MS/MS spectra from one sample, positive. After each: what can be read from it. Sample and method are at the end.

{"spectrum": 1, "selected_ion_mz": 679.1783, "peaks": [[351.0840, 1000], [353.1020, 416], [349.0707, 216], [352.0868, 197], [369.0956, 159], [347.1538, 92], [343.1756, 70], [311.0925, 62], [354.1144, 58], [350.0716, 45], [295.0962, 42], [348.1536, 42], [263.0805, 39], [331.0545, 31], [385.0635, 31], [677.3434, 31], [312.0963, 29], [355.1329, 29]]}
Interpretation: Ion formula probably C36H32NaO12+. (p = 0.58). RT = 211 s.
Peak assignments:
- 295.0962 C18H15O4+
- 349.0707 C20H13O6+
- 351.0840 C18H16NaO6+
- 353.1020 C20H17O6+

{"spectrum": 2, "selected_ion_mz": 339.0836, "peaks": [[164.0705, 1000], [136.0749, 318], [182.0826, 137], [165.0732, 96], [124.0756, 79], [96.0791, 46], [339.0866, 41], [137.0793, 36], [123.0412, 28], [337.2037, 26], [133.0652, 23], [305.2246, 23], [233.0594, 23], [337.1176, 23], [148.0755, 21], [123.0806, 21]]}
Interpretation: Low-mass fragments fit 124.0756 C7H10NO+. No confident formula. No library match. RT = 213 s

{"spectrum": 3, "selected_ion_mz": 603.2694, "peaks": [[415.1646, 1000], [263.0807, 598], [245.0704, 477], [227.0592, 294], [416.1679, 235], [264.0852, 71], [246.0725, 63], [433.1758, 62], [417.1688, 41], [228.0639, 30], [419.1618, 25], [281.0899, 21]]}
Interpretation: Candidate ion formulas, none certain: C34H39N2O8+ (92% of fragment height). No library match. RT = 216 s

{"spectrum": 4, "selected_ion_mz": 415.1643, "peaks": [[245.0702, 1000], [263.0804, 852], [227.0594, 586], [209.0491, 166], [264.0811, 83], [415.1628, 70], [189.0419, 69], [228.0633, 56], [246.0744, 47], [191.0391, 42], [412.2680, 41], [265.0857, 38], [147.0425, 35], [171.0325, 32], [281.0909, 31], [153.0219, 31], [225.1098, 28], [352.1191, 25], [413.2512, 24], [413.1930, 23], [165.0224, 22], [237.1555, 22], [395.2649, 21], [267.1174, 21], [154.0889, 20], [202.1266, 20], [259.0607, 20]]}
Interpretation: Candidate ion formulas, none certain: C17H27N4O6S+ (92% of fragment height). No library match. RT = 216 s

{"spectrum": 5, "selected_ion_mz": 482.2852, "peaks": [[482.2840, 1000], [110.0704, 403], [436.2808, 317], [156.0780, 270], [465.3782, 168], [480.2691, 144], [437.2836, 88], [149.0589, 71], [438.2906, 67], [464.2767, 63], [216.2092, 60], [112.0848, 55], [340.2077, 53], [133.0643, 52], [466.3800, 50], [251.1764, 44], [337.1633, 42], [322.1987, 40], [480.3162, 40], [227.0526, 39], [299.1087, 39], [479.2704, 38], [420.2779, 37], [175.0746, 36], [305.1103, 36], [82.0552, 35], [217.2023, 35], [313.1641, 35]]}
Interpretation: Ion formula probably C24H40N3O7+. A better scan would help confirm this. (p = 0.88). RT = 219 s.
Peak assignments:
- 110.0704 C5H8N3+
- 133.0643 C9H9O+
- 149.0589 C9H9O2+
- 175.0746 C11H11O2+
- 313.1641 C16H25O6+
- 337.1633 C18H25O6+
- 340.2077 C13H30N3O7+
- 436.2808 C23H38N3O5+ loss of CH2O2
- 464.2767 C24H38N3O6+ loss of H2O
- 482.2840 precursor

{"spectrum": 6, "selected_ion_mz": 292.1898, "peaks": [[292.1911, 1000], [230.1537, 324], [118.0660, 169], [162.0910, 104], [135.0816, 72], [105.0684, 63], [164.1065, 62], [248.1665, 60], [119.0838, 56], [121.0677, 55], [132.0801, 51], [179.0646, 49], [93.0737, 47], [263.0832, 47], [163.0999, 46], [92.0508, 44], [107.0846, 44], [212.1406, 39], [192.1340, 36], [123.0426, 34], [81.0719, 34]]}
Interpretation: Ion formula probably C17H26NO3+. RT = 219 s

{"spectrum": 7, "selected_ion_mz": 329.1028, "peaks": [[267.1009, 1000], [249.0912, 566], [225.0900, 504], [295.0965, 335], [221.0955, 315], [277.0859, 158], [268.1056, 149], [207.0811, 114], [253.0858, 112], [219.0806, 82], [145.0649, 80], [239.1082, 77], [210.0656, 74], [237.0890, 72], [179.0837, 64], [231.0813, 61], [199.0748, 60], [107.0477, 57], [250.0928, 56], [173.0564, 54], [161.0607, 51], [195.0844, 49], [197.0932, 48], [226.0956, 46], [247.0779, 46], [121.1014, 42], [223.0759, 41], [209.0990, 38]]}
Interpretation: C18H17O6+; most likely C18H16O6 as [M+H]+. No structure assigned. (p = 0.79). RT = 221 s.
Peak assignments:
- 145.0649 C10H9O+
- 199.0748 C13H11O2+
- 207.0811 C15H11O+
- 219.0806 C16H11O+
- 221.0955 C16H13O+
- 223.0759 C15H11O2+
- 225.0900 C15H13O2+
- 249.0912 C17H13O2+ loss of CH4O4
- 253.0858 C16H13O3+ loss of C2H4O3
- 267.1009 C17H15O3+ loss of CH2O3

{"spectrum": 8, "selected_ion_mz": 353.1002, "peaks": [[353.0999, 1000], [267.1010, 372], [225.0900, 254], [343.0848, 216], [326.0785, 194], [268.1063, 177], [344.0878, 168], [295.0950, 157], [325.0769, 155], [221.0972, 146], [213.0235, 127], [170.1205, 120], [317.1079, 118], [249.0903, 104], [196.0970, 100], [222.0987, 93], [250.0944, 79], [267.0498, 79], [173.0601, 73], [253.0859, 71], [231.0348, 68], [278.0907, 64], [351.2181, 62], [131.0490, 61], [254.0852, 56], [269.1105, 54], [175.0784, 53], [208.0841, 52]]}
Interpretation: Ion formula probably C18H18NaO6+. A better scan would help confirm this. RT = 222 s

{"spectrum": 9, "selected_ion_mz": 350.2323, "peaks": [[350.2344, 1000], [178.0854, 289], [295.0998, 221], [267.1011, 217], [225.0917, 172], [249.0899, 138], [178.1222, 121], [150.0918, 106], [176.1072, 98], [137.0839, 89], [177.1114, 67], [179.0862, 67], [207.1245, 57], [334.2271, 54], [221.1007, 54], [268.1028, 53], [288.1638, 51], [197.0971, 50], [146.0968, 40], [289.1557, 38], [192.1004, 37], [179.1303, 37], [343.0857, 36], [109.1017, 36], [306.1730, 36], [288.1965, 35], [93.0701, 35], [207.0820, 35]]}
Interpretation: Low-mass fragments fit 150.0918 C9H12NO+, 146.0968 C10H12N+, 109.1017 C8H13+, 93.0701 C7H9+. No confident formula. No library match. RT = 227 s

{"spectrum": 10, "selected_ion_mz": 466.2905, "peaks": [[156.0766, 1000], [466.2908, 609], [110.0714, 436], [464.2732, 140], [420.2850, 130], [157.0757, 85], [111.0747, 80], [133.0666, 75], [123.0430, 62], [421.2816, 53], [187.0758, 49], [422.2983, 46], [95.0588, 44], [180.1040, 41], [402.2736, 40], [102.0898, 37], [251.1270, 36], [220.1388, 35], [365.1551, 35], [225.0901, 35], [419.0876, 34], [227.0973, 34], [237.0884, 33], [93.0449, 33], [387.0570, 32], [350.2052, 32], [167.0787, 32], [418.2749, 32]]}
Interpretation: Ion formula probably C24H40N3O6+. (p = 0.62). RT = 228 s.
Peak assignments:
- 110.0714 C5H8N3+
- 123.0430 C7H7O2+
- 156.0766 C6H10N3O2+
- 157.0757 C10H9N2+
- 187.0758 C12H11O2+
- 402.2736 C23H36N3O3+ loss of CH2O2 + H2O
- 420.2850 C23H38N3O4+ loss of CH2O2
- 466.2908 precursor

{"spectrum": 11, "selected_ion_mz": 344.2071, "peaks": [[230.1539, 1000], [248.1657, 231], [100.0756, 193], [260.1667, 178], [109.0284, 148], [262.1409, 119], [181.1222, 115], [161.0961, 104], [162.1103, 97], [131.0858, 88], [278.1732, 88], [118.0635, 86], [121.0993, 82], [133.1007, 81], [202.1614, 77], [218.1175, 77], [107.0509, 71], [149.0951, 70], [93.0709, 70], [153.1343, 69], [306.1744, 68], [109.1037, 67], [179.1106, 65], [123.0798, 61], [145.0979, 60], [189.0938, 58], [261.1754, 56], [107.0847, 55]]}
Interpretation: C17H30NO6+; most likely C17H29NO6 as [M+H]+. No structure assigned. A better scan would help confirm this. (p = 0.89). RT = 229 s.
Peak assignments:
- 100.0756 C5H10NO+
- 107.0847 C8H11+
- 109.0284 C6H5O2+
- 123.0798 C8H11O+
- 131.0858 C10H11+
- 133.1007 C10H13+
- 149.0951 C10H13O+
- 161.0961 C11H13O+
- 181.1222 C11H17O2+
- 230.1539 C15H20NO+

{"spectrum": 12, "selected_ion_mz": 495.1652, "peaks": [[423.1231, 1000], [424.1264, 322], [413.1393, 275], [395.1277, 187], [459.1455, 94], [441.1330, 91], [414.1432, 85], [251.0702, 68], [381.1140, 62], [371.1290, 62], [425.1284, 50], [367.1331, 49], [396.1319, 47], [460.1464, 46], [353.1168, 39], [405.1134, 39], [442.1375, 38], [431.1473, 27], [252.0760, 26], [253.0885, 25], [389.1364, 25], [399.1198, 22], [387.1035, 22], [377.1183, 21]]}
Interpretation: Ion formula probably C27H27O9+. (p = 0.52). RT = 233 s.
Peak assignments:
- 251.0702 C16H11O3+
- 367.1331 C25H19O3+
- 371.1290 C24H19O4+
- 395.1277 C26H19O4+
- 413.1393 C26H21O5+ loss of CH6O4
- 423.1231 C27H19O5+ loss of H8O4
- 441.1330 C27H21O6+ loss of 3 H2O

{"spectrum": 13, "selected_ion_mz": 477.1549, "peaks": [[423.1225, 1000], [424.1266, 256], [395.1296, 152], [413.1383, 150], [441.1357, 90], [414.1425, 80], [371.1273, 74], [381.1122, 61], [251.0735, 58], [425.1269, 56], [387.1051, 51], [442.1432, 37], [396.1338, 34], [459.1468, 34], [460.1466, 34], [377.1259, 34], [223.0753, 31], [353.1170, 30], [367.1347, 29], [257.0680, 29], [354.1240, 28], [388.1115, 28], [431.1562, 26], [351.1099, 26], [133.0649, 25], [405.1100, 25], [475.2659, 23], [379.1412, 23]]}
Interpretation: Ion formula probably C27H25O8+. A better scan would help confirm this. (p = 0.80). RT = 234 s.
Peak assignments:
- 371.1273 C24H19O4+
- 381.1122 C25H17O4+ loss of C2H8O4
- 387.1051 C20H19O8+ loss of C7H6
- 413.1383 C26H21O5+ loss of CH2O2 + H2O
- 423.1225 C27H19O5+ loss of 3 H2O

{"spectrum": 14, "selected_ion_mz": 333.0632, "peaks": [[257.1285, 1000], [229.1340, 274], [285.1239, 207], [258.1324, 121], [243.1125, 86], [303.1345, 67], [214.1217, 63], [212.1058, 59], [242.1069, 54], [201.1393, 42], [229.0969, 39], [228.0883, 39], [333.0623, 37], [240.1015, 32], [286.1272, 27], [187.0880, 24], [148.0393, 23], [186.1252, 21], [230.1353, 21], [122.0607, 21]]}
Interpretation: The ion is C12H14N4NaO4S+. Another ion of the same compound would help confirm this. Some main peaks are unassigned, so the spectrum may be mixed. RT = 235 s

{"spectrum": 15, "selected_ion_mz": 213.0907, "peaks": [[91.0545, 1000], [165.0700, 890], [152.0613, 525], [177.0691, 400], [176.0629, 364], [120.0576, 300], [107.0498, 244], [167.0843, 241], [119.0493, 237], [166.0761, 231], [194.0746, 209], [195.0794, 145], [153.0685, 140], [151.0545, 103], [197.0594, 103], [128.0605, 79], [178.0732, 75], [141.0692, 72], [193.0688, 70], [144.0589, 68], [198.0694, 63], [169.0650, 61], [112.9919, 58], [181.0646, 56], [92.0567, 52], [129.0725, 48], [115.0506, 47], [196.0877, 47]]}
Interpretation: C14H13O2+; most likely C14H12O2 as [M+H]+. No structure assigned. (p = 0.90). RT = 235 s.
Structure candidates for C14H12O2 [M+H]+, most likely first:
- 3-[(E)-2-(4-hydroxyphenyl)ethenyl]phenol, Oc1ccc(C=Cc2cccc(O)c2)cc1 0.08
- stilbene-4,4'-diol, Oc1ccc(C=Cc2ccc(O)cc2)cc1 0.07
- other 0.85
Peak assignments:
- 91.0545 C7H7+
- 107.0498 C7H7O+
- 119.0493 C8H7O+ loss of C6H6O
- 120.0576 C8H8O+•
- 141.0692 C11H9+ loss of C3H4O2
- 151.0545 C12H7+ loss of C2H6O2
- 152.0613 C12H8+•
- 165.0700 C13H9+ loss of CH4O2
- 167.0843 C13H11+ loss of CH2O2
- 169.0650 C12H9O+ loss of C2H4O
- 177.0691 C14H9+ loss of 2 H2O
- 181.0646 C13H9O+ loss of CH4O
- 195.0794 C14H11O+ loss of H2O
- 197.0594 C13H9O2+ loss of CH4

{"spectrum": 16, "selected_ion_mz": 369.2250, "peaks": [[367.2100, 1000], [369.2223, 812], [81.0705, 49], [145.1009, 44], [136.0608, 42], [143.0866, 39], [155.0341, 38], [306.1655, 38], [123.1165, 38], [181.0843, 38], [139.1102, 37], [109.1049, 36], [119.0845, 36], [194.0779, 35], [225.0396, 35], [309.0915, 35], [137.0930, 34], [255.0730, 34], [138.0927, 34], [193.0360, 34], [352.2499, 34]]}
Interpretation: Ion formula probably C18H34NaO6+. A better scan would help confirm this. RT = 237 s

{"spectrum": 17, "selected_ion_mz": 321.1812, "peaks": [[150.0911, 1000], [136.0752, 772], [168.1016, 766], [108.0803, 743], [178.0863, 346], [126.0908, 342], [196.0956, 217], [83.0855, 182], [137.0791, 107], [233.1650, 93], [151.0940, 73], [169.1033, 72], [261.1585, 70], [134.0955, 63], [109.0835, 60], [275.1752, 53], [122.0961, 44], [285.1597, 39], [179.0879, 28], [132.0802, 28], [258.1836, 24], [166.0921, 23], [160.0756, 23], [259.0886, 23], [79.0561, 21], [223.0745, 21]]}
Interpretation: C17H25N2O4+; most likely C17H24N2O4 as [M+H]+. No structure assigned. (p = 0.90). RT = 240 s.
Peak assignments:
- 83.0855 C6H11+
- 108.0803 C7H10N+
- 122.0961 C8H12N+
- 126.0908 C7H12NO+
- 134.0955 C9H12N+
- 136.0752 C8H10NO+
- 150.0911 C9H12NO+
- 168.1016 C9H14NO2+
- 178.0863 C10H12NO2+
- 196.0956 C10H14NO3+
- 233.1650 C14H21N2O+ loss of C3H4O3
- 261.1585 C15H21N2O2+ loss of C2H4O2
- 275.1752 C16H23N2O2+ loss of CH2O2

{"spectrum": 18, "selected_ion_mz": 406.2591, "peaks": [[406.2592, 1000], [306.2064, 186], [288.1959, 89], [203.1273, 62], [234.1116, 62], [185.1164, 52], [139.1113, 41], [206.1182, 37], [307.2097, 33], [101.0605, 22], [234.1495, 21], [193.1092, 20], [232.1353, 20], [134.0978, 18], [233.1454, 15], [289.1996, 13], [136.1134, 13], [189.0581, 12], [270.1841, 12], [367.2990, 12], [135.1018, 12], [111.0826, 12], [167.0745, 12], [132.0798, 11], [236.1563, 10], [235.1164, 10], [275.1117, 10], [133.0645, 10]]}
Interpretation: Ion formula probably C23H36NO5+. (p = 0.71). RT = 240 s.
Peak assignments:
- 101.0605 C5H9O2+
- 132.0798 C9H10N+
- 133.0645 C9H9O+
- 135.1018 C6H15O3+
- 139.1113 C9H15O+
- 185.1164 C10H17O3+
- 193.1092 C11H15NO2+•
- 203.1273 C10H19O4+
- 206.1182 C12H16NO2+
- 234.1116 C13H16NO3+
- 234.1495 C14H20NO2+
- 270.1841 C18H24NO+
- 288.1959 C18H26NO2+
- 306.2064 C18H28NO3+
- 406.2592 precursor

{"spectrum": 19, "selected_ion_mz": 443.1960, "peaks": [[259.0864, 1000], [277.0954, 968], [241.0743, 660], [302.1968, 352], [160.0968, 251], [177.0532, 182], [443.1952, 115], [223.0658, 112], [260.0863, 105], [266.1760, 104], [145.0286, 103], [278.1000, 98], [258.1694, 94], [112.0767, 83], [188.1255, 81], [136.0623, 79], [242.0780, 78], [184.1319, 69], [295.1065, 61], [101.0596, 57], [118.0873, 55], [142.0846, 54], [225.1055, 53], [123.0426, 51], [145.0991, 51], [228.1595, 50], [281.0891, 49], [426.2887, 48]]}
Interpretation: Low-mass fragments fit 160.0968 C7H14NO3+, 101.0596 C5H9O2+. Candidate ion formulas, none certain: C19H31N4O6S+ (90% of fragment height). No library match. RT = 242 s

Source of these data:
Organism: Ceratotherium simum simum
Mass spectrometer: maXis
Preparation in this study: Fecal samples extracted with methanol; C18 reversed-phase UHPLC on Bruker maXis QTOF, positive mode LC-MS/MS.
Extract: methanol
Method: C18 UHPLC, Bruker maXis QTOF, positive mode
Material: feces
Dataset: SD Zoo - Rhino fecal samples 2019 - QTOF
Tags: rhino, transition, fecal metabolome
Repository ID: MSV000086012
